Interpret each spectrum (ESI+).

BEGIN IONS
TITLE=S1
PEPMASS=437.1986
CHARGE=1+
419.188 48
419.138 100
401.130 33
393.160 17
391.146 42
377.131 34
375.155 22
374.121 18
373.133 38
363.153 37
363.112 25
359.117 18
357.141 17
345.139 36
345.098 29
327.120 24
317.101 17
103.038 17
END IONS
Neutral losses: H2O to 419.188. By mass alone: 103.038 C4H7O3+. Elutes at 3.0 min.

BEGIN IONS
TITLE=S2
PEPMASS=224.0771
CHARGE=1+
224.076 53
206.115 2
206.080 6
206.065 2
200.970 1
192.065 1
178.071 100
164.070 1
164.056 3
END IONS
Likely N2-Carboxyethyl-guanine, O=C(O)CCNc1nc2nc[nH]c2c(=O)[nH]1 or a close isomer (C8H9N5O3, [M+H]+). Elutes at 1.1 min.
Annotated peaks: 178.071 C7H8N5O+ (CH2O2 lost); 224.076 C8H10N5O3+ precursor
Possible structures for C8H9N5O3 [M+H]+ (probability): 2-[(6-oxo-1,7-dihydropurin-2-yl)amino]propanoic acid, CC(Nc1nc2nc[nH]c2c(=O)[nH]1)C(=O)O (0.15); N2-Carboxyethyl-guanine, O=C(O)CCNc1nc2nc[nH]c2c(=O)[nH]1 (0.12); other (0.73)

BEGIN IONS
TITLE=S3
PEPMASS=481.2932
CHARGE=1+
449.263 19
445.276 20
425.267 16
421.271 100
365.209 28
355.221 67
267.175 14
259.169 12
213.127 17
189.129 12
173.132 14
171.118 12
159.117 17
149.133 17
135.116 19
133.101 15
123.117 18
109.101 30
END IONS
Neutral losses: C2H4O2 to 421.271. By mass alone: 173.132 C13H17+, 135.116 C10H15+, 133.101 C10H13+, 123.117 C9H15+, 109.101 C8H13+. Elutes at 10.5 min.

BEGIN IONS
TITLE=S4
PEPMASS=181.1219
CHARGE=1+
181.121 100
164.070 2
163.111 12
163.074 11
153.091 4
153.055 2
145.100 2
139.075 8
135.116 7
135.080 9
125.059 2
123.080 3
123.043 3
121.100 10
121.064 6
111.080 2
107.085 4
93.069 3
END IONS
Likely formula C11H16O2 ([M+H]+, ion C11H17O2+). Elutes at 0.8 min.
Annotated peaks: 93.069 C7H9+ (C4H8O2 lost); 107.085 C8H11+ (C3H6O2 lost); 111.080 C7H11O+ (C4H6O lost); 121.064 C8H9O+ (C3H8O lost); 121.100 C9H13+ (C2H4O2 lost); 123.043 C7H7O2+ (C4H10 lost); 123.080 C8H11O+ (C3H6O lost); 125.059 C7H9O2+ (C4H8 lost); 135.080 C9H11O+ (C2H6O lost); 135.116 C10H15+ (CH2O2 lost); 139.075 C8H11O2+ (C3H6 lost); 145.100 C11H13+ (2 H2O lost); 153.091 C9H13O2+ (C2H4 lost); 163.111 C11H15O+ (H2O lost); 181.121 C11H17O2+ precursor
Possible structures for C11H16O2 [M+H]+ (probability): Dihydroactinidiolide, CC1(C)CCCC2(C)OC(=O)C=C12 (0.14); other (0.86)

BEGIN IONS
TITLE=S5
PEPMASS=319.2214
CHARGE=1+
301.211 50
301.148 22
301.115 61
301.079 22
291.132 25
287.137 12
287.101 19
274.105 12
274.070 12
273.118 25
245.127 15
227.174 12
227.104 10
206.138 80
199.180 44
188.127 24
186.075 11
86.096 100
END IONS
Neutral losses: H2O to 301.211. By mass alone: 86.096 C5H12N+. Elutes at 3.1 min.

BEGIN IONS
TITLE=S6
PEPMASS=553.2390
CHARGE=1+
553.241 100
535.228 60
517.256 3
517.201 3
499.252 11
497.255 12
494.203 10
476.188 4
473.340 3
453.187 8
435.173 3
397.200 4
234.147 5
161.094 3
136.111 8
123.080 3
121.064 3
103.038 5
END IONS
Best ion formula, uncertain: C29H38NaO9+. Elutes at 6.4 min.
Annotated peaks: 103.038 C4H7O3+; 121.064 C8H9O+; 123.080 C8H11O+; 161.094 C9H14NaO+; 535.228 C29H36NaO8+ (H2O lost); 553.241 C29H38NaO9+ precursor

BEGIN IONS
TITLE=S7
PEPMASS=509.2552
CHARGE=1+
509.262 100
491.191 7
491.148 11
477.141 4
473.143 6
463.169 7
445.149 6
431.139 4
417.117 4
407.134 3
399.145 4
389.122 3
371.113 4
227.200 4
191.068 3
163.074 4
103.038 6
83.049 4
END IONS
By mass alone: 103.038 C4H7O3+, 83.049 C5H7O+. Elutes at 3.6 min.

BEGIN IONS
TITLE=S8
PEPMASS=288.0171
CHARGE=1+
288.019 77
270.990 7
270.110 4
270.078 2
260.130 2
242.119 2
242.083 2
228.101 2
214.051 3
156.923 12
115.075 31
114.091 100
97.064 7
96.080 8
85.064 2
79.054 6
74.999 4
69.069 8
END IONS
By mass alone: 97.064 C6H9O+, 79.054 C6H7+, 69.069 C5H9+. Ranked ion formulas (unconfirmed): C12H12Cl2NO3+, score 0.49. Elutes at 4.3 min.

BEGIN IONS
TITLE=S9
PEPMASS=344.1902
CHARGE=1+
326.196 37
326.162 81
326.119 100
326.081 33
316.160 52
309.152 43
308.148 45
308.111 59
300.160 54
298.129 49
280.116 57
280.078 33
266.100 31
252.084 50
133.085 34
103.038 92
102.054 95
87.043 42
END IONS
Neutral losses: H2O + NH3 to 309.152. By mass alone: 133.085 C6H13O3+, 103.038 C4H7O3+, 102.054 C4H8NO2+, 87.043 C4H7O2+. Elutes at 2.4 min.

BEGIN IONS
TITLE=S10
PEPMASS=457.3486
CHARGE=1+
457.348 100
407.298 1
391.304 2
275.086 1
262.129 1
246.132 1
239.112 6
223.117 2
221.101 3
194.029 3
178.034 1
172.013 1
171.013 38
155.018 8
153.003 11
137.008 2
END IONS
Best ion formula, uncertain: C24H50NaO6+. This ion alone may not settle the call. Elutes at 10.7 min.

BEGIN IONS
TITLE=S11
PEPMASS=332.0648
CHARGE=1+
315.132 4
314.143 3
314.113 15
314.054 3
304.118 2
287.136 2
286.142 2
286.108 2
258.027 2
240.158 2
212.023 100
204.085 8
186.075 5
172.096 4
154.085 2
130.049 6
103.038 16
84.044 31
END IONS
By mass alone: 130.049 C5H8NO3+, 103.038 C4H7O3+, 84.044 C4H6NO+. Ranked ion formulas (unconfirmed): C9H20NO8P2+, score 0.32. Elutes at 2.8 min.

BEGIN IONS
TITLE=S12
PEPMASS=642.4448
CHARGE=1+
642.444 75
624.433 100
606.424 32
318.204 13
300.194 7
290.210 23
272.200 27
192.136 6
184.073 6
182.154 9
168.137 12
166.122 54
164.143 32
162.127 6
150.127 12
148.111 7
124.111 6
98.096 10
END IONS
Best ion formula, uncertain: C37H60N3O6+. Elutes at 7.5 min.
Annotated peaks: 98.096 C6H12N+; 124.111 C8H14N+; 148.111 C10H14N+; 150.127 C10H16N+; 162.127 C11H16N+; 164.143 C11H18N+; 166.122 C10H16NO+; 168.137 C10H18NO+; 182.154 C11H20NO+; 192.136 C12H18NO+; 272.200 C18H26NO+; 290.210 C18H28NO2+; 300.194 C19H26NO2+; 318.204 C19H28NO3+; 606.424 C37H56N3O4+ (2 H2O lost); 624.433 C37H58N3O5+ (H2O lost); 642.444 C37H60N3O6+ precursor

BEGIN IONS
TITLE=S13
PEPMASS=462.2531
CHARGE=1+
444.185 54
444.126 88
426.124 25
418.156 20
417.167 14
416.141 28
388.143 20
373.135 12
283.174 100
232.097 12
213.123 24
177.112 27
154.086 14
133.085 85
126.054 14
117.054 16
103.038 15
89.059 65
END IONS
By mass alone: 154.086 C8H12NO2+, 133.085 C6H13O3+, 126.054 C6H8NO2+, 117.054 C5H9O3+, 103.038 C4H7O3+, 89.059 C4H9O2+. Elutes at 2.5 min.

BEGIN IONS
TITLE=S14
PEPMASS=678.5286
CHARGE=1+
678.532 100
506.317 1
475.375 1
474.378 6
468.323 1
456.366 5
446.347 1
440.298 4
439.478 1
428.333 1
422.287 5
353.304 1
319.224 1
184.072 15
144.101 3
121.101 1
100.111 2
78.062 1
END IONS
By mass alone: 144.101 C7H14NO2+, 121.101 C9H13+, 100.111 C6H14N+. Elutes at 10.6 min.

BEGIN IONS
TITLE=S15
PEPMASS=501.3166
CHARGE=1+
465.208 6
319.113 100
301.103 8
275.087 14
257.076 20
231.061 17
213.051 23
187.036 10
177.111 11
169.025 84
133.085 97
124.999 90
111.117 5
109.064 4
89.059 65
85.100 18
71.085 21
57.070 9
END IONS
[M+H]+ of C23H49O9P; a weak lead is CCCCCCCCCCCCCOCCOCCOCCOCCOCCOP(=O)(O)O or something close to it. Class: Organic phosphoric acids and derivatives. Elutes at 8.9 min.
Annotated peaks: 57.070 C4H9+; 71.085 C5H11+; 85.100 C6H13+; 89.059 C4H9O2+; 109.064 C7H9O+; 111.117 C8H15+; 124.999 C2H6O4P+; 133.085 C6H13O3+; 169.025 C4H10O5P+; 177.111 C8H17O4+; 187.036 C4H12O6P+; 213.051 C6H14O6P+; 231.061 C6H16O7P+; 257.076 C8H18O7P+; 275.087 C8H20O8P+; 301.103 C10H22O8P+; 319.113 C10H24O9P+ (C13H26 lost)
Possible structures for C23H49O9P [M+H]+ (probability): CCCCCCCCCCCCCOCCOCCOCCOCCOCCOP(=O)(O)O (0.21); other (0.79)

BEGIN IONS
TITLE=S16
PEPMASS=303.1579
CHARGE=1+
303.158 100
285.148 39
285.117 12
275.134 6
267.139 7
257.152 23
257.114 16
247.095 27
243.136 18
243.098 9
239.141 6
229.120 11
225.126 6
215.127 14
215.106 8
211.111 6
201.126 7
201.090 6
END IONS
Composition C18H23O4+; not identified further. Elutes at 5.2 min.
Annotated peaks: 201.090 C13H13O2+ (C5H10O2 lost); 201.126 C14H17O+ (C4H6O3 lost); 211.111 C15H15O+ (C3H8O3 lost); 215.127 C11H19O4+ (C7H4 lost); 225.126 C16H17O+ (C2H6O3 lost); 229.120 C15H17O2+ (C3H6O2 lost); 239.141 C17H19O+ (CH2O2 + H2O lost); 243.136 C16H19O2+ (C2H4O2 lost); 247.095 C14H15O4+ (C4H8 lost); 257.152 C17H21O2+ (CH2O2 lost); 303.158 C18H23O4+ precursor

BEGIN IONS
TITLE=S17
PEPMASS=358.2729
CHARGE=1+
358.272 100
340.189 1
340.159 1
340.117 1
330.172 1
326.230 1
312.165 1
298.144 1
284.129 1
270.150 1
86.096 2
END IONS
Best ion formula, uncertain: C23H36NO2+. Elutes at 6.2 min.

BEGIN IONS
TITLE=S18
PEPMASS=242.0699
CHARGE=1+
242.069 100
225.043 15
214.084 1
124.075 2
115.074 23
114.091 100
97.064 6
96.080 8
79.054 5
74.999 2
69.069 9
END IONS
Neutral losses: NH3 to 225.043. By mass alone: 115.074 C6H11O2+, 114.091 C6H12NO+, 97.064 C6H9O+, 96.080 C6H10N+, 69.069 C5H9+. Elutes at 4.0 min.

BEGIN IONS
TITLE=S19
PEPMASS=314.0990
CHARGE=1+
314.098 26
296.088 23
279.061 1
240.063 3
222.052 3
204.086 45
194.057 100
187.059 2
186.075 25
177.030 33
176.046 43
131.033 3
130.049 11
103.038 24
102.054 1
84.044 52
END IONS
Neutral losses: H2O to 296.088. Ranked ion formulas (unconfirmed): C10H21NO8P+, score 0.72; C11H21ClNO7+, score 0.12; C15H17NNaO5+, score 0.09. If right, neutral C10H20NO8P, [M+H]+. If C10H21NO8P+: main product ions: 296.088 C10H19NO7P+, 204.086 C8H14NO5+, 194.057 C6H13NO4P+, 186.075 C8H12NO4+, 177.030 C6H10O4P+, 176.046 C6H11NO3P+, 130.049 C5H8NO3+, 103.038 C4H7O3+, 84.044 C4H6NO+. Elutes at 1.0 min.

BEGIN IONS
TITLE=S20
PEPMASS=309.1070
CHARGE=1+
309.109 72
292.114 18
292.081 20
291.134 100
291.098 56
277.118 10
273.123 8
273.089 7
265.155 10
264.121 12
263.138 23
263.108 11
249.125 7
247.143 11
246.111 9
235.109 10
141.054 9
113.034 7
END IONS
Best ion formula, uncertain: C14H17N2O6+. This spectrum alone may not be enough to confirm it. Elutes at 2.7 min.

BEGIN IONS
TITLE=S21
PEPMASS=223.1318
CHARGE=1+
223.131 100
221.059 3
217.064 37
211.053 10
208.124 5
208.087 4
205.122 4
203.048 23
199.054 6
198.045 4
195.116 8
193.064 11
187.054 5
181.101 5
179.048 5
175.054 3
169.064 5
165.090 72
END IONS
Likely formula C13H18O3 ([M+H]+, ion C13H19O3+). Elutes at 6.1 min.

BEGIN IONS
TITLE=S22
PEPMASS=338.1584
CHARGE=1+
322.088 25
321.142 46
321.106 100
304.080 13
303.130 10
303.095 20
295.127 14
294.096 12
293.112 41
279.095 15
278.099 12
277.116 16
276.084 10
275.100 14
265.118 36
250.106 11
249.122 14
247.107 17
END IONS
Likely metal adduct ion. Elutes at 1.5 min.

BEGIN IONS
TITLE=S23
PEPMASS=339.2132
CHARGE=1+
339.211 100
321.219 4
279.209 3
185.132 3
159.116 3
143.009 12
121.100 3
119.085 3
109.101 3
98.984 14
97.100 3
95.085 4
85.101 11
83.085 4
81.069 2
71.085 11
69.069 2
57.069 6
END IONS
By mass alone: 159.116 C12H15+, 121.100 C9H13+, 119.085 C9H11+, 109.101 C8H13+, 97.100 C7H13+, 95.085 C7H11+, 85.101 C6H13+, 83.085 C6H11+, 81.069 C6H9+, 71.085 C5H11+, 69.069 C5H9+, 57.069 C4H9+. Elutes at 10.3 min.

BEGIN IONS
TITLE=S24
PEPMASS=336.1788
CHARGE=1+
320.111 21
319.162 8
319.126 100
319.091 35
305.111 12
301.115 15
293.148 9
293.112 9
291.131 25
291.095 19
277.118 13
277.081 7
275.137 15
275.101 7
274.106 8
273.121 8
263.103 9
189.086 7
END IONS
Best ion formula, uncertain: C18H26NO5+. This spectrum alone may not be enough to confirm it. Some main peaks are unassigned, so the spectrum may be mixed. Elutes at 2.0 min.

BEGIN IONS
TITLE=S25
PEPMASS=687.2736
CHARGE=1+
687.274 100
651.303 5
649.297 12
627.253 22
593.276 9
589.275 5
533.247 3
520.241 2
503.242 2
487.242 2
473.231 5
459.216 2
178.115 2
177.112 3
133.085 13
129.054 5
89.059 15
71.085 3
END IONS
Neutral losses: C2H4O2 to 627.253. By mass alone: 133.085 C6H13O3+, 129.054 C6H9O3+, 89.059 C4H9O2+, 71.085 C5H11+. Elutes at 10.9 min.

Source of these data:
Source given for the study: environmental samples
Instrument: LTQ Orbitrap Elite
This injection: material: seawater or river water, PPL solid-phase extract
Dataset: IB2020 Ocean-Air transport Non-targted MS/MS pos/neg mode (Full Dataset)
